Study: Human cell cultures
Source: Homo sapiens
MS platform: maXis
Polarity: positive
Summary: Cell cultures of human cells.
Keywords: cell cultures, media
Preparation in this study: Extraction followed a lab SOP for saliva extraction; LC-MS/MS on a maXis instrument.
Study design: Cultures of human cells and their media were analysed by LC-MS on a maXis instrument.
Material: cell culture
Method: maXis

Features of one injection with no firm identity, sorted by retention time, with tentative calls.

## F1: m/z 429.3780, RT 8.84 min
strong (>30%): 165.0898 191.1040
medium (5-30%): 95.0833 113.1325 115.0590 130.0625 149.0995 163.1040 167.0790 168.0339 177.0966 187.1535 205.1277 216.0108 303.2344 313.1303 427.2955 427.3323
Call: Tentative composition C29H49O2+. A better scan would help confirm this.

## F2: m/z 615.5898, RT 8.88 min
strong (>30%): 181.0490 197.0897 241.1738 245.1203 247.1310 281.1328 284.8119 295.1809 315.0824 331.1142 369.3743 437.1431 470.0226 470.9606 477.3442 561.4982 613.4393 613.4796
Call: Tentative composition C38H76N2NaO2+. Another ion of the same compound would help confirm this.

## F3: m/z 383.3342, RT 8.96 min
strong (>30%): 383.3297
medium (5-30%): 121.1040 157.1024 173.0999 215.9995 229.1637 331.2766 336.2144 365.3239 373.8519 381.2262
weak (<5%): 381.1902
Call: Precursor loses H2O to 365.3239. Small ions: 157.1024 C12H13+.

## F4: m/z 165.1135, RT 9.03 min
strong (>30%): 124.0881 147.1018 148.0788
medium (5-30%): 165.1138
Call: Tentative composition C8H13N4+. A better scan would help confirm this.
Assigned peaks: 165.1138 precursor; 124.0881 C6H10N3+

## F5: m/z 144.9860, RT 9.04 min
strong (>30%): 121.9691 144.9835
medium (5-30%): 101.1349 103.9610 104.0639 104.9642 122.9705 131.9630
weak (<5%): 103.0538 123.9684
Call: Likely inorganic or metal-containing ion. A better scan would help confirm this.

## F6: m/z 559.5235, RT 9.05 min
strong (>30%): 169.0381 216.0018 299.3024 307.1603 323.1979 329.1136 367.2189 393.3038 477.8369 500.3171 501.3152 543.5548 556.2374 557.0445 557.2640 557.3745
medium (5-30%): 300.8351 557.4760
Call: Tentative composition C34H68N2NaO2+. Another ion of the same compound would help confirm this. Much of the strong signal is not assigned to this ion.

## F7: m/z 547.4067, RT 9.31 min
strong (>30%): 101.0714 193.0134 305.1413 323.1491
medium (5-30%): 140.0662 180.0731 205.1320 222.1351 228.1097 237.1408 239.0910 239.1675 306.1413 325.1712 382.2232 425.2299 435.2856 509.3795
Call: C33H55O6+; most likely C33H54O6 as [M+H]+. No structure assigned. Class: Benzene and substituted derivatives.
Assigned peaks: 323.1491 C17H23O6+; 305.1413 C17H21O5+; 239.1675 C14H23O3+; 239.0910 C12H15O5+; 193.0134 C9H5O5+
Structure candidates for C33H54O6 [M+H]+, most likely first: Tris(2-ethylhexyl)trimellitate, CCCCC(CC)COC(=O)c1ccc(C(=O)OCC(CC)CCCC)c(C(=O)OCC(CC)CCCC)c1: 0.31; trioctyl benzene-1,2,4-tricarboxylate, CCCCCCCCOC(=O)c1ccc(C(=O)OCCCCCCCC)c(C(=O)OCCCCCCCC)c1: 0.15; CCCCCC(C)COC(=O)c1ccc(C(=O)OCCC(C)CCCC)c(C(=O)OCCCCC(C)CC)c1: 0.04; tris(2-methylheptyl) benzene-1,2,4-tricarboxylate, CCCCCC(C)COC(=O)c1ccc(C(=O)OCC(C)CCCCC)c(C(=O)OCC(C)CCCCC)c1: 0.03; something else: 0.47

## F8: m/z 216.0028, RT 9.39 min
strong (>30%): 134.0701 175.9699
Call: Likely inorganic or metal-containing ion. A better scan would help confirm this.
